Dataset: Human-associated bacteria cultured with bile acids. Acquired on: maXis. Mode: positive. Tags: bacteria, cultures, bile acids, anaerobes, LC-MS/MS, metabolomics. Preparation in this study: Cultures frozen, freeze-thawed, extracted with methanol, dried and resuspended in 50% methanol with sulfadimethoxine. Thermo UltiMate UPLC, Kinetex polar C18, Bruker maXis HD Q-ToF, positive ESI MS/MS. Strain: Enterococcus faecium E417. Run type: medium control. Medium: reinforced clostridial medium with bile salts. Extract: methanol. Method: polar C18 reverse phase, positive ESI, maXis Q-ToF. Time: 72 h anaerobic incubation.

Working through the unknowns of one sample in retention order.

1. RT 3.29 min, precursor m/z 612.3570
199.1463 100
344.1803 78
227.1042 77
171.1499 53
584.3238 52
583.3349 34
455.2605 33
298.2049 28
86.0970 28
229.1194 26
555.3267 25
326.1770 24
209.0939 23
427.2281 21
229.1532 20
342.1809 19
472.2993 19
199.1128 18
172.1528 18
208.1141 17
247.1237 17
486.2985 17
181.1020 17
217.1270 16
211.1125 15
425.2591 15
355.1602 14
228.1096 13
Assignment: Precursor loses C2H4 to 584.3238. Small ions: 171.1499 C9H19N2O+, 86.0970 C5H12N+.

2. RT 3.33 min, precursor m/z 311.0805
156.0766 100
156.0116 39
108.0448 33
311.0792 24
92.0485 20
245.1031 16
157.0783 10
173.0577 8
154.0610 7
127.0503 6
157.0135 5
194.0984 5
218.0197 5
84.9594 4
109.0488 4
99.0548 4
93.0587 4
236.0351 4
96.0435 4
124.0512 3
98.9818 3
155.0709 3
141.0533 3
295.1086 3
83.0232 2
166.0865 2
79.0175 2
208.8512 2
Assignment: Likely Sulfadimethoxine, COc1cc(NS(=O)(=O)c2ccc(N)cc2)nc(OC)n1 (C12H14N4O4S, [M+H]+). Likely class: Benzene and substituted derivatives. (p = 0.77).
Peak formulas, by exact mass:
108.0448 C6H6NO+
127.0503 C5H7N2O2+
154.0610 C6H8N3O2+ (*Nc1cc(OC)nc(OC)n1)
156.0116 C6H6NO2S+ (*S(=O)(=O)c1ccc(N)cc1)
156.0766 C6H10N3O2+ (*Nc1cc(OC)nc(OC)n1)
245.1031 C12H13N4O2+ (loss of H2O2S)
311.0792 C12H15N4O4S+ (precursor)
Structure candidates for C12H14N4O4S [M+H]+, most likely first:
Sulfadimethoxine, COc1cc(NS(=O)(=O)c2ccc(N)cc2)nc(OC)n1, p=0.77
sulphamoprine, COc1cc(OC)nc(NS(=O)(=O)c2ccc(N)cc2)n1, p=0.09
Sulfadoxine, COc1ncnc(NS(=O)(=O)c2ccc(N)cc2)c1OC, p=0.05
other, p=0.09

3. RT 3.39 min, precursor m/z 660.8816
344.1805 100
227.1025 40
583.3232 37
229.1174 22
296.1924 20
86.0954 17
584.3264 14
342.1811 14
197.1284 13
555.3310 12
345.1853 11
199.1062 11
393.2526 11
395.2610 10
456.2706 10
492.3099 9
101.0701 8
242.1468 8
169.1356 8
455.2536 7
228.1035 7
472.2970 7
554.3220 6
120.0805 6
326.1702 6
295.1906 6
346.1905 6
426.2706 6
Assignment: Small ions: 120.0805 C8H10N+, 101.0701 C4H9N2O+, 86.0954 C5H12N+.

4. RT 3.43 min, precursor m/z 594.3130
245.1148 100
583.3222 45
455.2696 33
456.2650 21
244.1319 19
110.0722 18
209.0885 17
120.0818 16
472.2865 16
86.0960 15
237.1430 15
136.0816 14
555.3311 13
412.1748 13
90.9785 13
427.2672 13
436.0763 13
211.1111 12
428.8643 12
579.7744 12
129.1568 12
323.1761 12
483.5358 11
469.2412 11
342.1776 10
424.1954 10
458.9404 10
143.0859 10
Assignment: Small ions: 143.0859 C11H11+, 86.0960 C5H12N+.

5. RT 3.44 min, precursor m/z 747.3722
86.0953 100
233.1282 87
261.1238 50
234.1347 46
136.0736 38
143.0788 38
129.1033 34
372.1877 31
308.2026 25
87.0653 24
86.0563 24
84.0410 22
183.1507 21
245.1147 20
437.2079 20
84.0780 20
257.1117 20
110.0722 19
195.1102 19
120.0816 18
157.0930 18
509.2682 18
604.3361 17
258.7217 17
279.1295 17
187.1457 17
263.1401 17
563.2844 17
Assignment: Likely formula C39H50N6O9 ([M+H]+, ion C39H51N6O9+). This scan alone may not settle the call. (p = 0.78).
Peak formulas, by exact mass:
120.0816 C8H10N+
233.1282 C13H17N2O2+
245.1147 C11H13N6O+
261.1238 C14H17N2O3+
263.1401 C14H19N2O3+
279.1295 C9H19N4O6+
308.2026 C21H26NO+
372.1877 C15H26N5O6+

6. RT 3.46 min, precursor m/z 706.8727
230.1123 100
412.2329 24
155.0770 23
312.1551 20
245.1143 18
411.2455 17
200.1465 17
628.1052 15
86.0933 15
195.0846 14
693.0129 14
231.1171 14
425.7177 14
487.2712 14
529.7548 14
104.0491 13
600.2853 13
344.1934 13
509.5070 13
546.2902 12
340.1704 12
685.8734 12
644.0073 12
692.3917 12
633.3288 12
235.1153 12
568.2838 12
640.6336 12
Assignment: Small ions: 104.0491 C7H6N+.

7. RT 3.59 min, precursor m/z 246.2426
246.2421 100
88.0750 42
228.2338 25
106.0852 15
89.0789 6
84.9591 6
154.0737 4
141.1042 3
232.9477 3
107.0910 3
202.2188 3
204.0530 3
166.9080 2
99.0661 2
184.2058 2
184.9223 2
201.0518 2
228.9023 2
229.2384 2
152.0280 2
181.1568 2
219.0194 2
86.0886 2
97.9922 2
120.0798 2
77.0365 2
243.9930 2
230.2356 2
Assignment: The ion is C14H32NO2+. This scan alone may not settle the call.

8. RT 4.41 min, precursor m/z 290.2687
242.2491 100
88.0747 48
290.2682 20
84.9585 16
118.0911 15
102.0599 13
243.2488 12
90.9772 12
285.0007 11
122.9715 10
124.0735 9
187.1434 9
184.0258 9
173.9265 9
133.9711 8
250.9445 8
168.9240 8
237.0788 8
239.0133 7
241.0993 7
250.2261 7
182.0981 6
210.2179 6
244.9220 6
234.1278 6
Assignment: Tentative composition C16H36NO3+. (p = 0.70).
Peak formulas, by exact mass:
88.0747 C4H10NO+
242.2491 C15H32NO+ (loss of CH4O2)
290.2682 C16H36NO3+ (precursor)

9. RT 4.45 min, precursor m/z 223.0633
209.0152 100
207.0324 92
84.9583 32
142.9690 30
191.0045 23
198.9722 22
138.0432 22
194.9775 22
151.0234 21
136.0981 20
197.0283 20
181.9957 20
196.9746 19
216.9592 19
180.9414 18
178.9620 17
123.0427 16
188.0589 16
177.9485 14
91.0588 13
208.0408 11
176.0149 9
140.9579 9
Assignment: Tentative composition C9H19S3+. This scan alone may not settle the call. Some main peaks are unassigned, so the spectrum may be mixed.

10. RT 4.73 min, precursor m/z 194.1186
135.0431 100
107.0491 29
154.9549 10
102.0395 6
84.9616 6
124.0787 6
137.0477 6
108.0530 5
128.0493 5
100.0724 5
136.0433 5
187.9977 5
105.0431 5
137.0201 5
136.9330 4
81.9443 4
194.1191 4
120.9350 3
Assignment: The ion is C11H16NO2+. This scan alone may not settle the call. (p = 0.93).
Peak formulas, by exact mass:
107.0491 C7H7O+ (loss of C4H9NO)
128.0493 C9H6N+ (loss of C2H10O2)
135.0431 C8H7O2+ (loss of C3H9N)
194.1191 C11H16NO2+ (precursor)
Structure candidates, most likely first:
(4-carboxyphenyl)methyl-trimethylazanium, C[N+](C)(C)Cc1ccc(C(=O)O)cc1 as [M]+, p=0.11
2-phenyl-2-(trimethylazaniumyl)acetate, C[N+](C)(C)C(C(=O)[O-])c1ccccc1 as [M+H]+, p=0.03
C[N+](C)(C)CC(=O)c1ccc(O)cc1 as [M]+ (in silico), p=0.03
other, p=0.83

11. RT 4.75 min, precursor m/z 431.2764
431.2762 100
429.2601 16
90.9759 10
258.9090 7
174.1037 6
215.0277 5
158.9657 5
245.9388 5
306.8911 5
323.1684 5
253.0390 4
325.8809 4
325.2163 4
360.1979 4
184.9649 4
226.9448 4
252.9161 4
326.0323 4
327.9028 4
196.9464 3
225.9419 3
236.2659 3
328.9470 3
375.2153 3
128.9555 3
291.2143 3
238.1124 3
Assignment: The ion is C24H40NaO5+. This scan alone may not settle the call.

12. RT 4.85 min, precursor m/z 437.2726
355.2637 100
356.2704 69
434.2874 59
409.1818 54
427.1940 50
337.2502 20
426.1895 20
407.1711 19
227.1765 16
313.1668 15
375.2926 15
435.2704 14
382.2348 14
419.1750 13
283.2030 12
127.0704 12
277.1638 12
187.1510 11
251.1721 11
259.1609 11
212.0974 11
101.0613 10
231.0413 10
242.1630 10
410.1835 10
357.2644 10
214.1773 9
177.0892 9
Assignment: Tentative composition C25H41O4S+. This scan alone may not settle the call. Some main peaks are unassigned, so the spectrum may be mixed.

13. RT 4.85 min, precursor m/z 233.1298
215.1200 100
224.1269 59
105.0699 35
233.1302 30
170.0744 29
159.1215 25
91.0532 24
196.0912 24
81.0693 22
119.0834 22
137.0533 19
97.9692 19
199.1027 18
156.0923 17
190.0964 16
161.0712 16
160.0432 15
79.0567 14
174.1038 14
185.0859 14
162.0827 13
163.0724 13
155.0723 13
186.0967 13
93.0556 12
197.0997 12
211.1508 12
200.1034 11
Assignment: Precursor loses H2O to 215.1200. Small ions: 105.0699 C8H9+, 81.0693 C6H9+.

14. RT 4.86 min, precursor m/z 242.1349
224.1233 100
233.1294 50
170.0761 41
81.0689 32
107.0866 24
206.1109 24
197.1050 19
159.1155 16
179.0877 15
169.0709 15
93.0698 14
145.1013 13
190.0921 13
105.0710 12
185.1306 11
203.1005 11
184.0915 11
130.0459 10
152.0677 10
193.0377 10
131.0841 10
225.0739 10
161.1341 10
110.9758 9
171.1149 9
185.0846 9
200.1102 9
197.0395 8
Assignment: Precursor loses H2O to 224.1233.

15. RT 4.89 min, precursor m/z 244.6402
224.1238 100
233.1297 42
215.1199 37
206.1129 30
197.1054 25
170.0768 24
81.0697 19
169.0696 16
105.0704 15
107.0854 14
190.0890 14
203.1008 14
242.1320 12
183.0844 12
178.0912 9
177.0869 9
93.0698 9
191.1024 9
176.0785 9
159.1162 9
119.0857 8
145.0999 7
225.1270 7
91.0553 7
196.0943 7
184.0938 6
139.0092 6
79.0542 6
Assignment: No annotation.

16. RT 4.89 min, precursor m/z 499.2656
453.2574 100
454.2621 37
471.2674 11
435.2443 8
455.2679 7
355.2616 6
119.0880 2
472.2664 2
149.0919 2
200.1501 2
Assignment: Tentative composition C27H40NaO7+. This scan alone may not settle the call.

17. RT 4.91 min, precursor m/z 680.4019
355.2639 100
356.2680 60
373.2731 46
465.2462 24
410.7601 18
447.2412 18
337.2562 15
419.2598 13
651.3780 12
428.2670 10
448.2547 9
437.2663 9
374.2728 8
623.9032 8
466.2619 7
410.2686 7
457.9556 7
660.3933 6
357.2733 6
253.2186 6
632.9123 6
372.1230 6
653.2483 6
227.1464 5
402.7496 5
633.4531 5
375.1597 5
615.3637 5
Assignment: Tentative composition C36H58NO11+. This scan alone may not settle the call. (p = 0.78).
Peak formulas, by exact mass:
355.2639 C24H35O2+
372.1230 C23H18NO4+
373.2731 C24H37O3+
410.2686 C26H36NO3+
448.2547 C21H38NO9+
465.2462 C25H37O8+
466.2619 C21H40NO10+

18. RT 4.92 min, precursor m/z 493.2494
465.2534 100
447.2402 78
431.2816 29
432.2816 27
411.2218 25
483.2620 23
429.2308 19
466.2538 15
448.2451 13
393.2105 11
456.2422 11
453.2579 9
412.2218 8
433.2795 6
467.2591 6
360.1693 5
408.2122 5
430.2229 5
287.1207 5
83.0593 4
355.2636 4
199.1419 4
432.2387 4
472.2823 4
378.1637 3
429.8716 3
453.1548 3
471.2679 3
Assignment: Precursor loses CO to 465.2534. Ranked ion formulas (unconfirmed): C24H37N4O5S+ (62% of fragment height).

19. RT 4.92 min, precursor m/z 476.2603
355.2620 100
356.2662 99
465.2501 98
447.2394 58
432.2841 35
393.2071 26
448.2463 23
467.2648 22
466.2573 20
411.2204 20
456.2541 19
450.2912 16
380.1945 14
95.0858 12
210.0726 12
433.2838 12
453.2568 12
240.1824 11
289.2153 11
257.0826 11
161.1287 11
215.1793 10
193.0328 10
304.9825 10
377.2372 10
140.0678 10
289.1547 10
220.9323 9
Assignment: Precursor loses HF to 456.2541. Small ions: 95.0858 C7H11+.
